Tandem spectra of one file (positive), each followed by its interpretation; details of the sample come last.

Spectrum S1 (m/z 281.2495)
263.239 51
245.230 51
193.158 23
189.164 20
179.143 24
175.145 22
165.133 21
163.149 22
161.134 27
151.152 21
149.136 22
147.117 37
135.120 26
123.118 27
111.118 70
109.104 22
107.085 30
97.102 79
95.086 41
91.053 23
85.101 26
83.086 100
Likely formula C18H32O2 ([M+H]+, ion C18H33O2+). Observed at 411 s.

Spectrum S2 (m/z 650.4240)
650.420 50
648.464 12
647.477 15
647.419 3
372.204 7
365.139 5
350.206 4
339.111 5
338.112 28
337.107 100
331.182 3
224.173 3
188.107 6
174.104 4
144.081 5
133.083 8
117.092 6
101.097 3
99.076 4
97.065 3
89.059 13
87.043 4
Low-mass fragments fit 144.081 C10H10N+, 89.059 C4H9O2+. No formula scored well. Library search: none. Observed at 430 s.

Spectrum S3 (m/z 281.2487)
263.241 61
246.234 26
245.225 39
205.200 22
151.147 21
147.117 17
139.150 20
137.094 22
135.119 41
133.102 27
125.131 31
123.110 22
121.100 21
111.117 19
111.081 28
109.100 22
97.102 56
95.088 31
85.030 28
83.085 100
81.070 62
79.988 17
The ion is C18H33O2+. Observed at 412 s.

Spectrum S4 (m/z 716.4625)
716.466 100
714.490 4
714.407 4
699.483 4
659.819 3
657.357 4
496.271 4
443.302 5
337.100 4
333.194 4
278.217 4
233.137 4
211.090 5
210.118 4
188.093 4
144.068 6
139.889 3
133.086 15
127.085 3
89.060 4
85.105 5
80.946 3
Tentative composition C34H70NO12S+. Observed at 426 s.

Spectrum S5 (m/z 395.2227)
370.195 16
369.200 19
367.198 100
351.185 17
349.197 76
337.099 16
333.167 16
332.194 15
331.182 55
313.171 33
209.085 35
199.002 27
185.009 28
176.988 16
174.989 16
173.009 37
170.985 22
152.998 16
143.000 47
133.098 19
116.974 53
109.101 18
Low-mass fragments fit 173.009 C6H5O6+, 133.098 C5H13N2O2+, 109.101 C8H13+. No formula scored well. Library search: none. Observed at 432 s.

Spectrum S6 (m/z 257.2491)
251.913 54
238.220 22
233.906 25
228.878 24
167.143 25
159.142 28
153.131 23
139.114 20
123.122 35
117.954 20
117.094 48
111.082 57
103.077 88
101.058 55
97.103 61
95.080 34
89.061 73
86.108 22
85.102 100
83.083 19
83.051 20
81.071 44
Low-mass fragments fit 89.061 C4H9O2+, 85.102 C6H13+. No formula scored well. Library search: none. Observed at 430 s.

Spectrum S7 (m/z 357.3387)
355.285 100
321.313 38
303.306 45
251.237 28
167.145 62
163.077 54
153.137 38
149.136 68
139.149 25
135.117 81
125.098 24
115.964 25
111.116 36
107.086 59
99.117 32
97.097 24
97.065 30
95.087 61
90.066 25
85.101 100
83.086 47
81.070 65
The ion is C22H45O3+. This scan alone may not settle the call. Observed at 432 s.

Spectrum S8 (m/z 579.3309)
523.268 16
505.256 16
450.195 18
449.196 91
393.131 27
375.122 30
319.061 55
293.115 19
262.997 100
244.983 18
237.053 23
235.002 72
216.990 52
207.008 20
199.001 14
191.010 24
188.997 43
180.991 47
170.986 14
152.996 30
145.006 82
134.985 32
Tentative composition C28H52O10P+. Observed at 419 s.
Peak assignments: 134.985: C3H4O4P+; 145.006: C5H6O3P+; 152.996: C3H6O5P+; 180.991: C4H6O6P+; 191.010: C6H8O5P+; 199.001: C4H8O7P+; 216.990: C7H6O6P+; 235.002: C7H8O7P+; 237.053: C8H14O6P+; 293.115: C12H22O6P+; 393.131: C16H26O9P+ loss of C12H26O; 449.196: C20H34O9P+ loss of C8H18O; 505.256: C24H42O9P+ loss of C4H10O; 523.268: C24H44O10P+ loss of C4H8

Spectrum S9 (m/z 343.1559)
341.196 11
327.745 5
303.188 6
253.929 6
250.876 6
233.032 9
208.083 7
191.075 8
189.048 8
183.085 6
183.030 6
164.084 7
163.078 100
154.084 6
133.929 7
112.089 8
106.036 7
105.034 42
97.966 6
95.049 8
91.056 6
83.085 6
Tentative composition C20H23O5+. Much of the strong signal is not assigned to this ion. Observed at 414 s.

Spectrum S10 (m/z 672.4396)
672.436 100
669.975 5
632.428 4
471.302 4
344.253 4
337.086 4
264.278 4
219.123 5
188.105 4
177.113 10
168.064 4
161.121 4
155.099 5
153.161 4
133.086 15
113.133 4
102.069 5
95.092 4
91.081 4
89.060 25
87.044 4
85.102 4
Low-mass fragments fit 113.133 C8H17+, 89.060 C4H9O2+, 87.044 C4H7O2+, 85.102 C6H13+. No formula scored well. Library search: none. Observed at 427 s.

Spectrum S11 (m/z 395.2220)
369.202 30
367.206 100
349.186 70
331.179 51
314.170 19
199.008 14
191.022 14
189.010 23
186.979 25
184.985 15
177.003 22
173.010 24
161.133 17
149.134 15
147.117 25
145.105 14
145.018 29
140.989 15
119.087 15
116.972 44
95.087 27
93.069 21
Low-mass fragments fit 161.133 C12H17+, 147.117 C11H15+. No formula scored well. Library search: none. Observed at 431 s.

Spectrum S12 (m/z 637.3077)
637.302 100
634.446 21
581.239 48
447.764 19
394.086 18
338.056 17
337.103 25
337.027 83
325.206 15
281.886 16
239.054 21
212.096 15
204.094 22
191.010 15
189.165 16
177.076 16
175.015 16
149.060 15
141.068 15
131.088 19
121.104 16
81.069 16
[M+Na]+ of C23H46N6O13; a weak lead is Neomycin, NCC1OC(OC2C(CO)OC(OC3C(O)C(N)CC(N)C3OC3OC(CN)C(O)C(O)C3N)C2O)C(N)C(O)C1O or something close to it. This scan alone may not settle the call. Observed at 427 s.
Peak assignments: 81.069: C6H9+; 149.060: C9H9O2+; 189.165: C14H21+; 212.096: C13H12N2O+•; 581.239: C19H38N6NaO13+ loss of C4H8; 637.302: C23H46N6NaO13+ precursor
Structure candidates for C23H46N6O13 [M+Na]+, most likely first: Neomycin, NCC1OC(OC2C(CO)OC(OC3C(O)C(N)CC(N)C3OC3OC(CN)C(O)C(O)C3N)C2O)C(N)C(O)C1O 36%; none of these 64%

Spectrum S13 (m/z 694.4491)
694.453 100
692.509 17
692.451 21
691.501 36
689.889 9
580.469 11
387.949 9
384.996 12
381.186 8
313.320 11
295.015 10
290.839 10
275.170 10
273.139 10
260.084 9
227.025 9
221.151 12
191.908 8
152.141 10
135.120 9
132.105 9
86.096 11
Low-mass fragments fit 86.096 C5H12N+. No formula scored well. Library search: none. Observed at 429 s.

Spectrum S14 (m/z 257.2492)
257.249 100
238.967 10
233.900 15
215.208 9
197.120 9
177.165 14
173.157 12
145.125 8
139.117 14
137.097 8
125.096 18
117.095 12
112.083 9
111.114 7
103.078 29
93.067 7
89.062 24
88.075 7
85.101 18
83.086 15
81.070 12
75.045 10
The ion is C16H33O2+. Observed at 432 s.

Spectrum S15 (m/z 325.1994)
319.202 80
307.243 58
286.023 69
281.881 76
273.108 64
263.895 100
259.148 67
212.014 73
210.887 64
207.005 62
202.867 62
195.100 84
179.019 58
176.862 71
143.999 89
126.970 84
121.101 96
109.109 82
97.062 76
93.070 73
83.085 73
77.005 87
Low-mass fragments fit 121.101 C9H13+, 93.070 C7H9+, 83.085 C6H11+. No formula scored well. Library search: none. Observed at 409 s.

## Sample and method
Sample origin: Homo sapiens
Instrument: maXis
Preparation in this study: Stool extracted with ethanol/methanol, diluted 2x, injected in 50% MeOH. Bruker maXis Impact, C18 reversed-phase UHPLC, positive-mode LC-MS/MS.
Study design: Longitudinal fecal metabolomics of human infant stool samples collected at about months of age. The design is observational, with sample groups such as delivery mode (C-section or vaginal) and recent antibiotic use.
Clinical group: vaginal birth
Extract: 90% EtOH
Material: stool
Treatment: antibiotic use within <1 week
Dataset: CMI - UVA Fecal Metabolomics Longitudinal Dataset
Keywords: CMI, GNPS, Fecal, Metabolomics
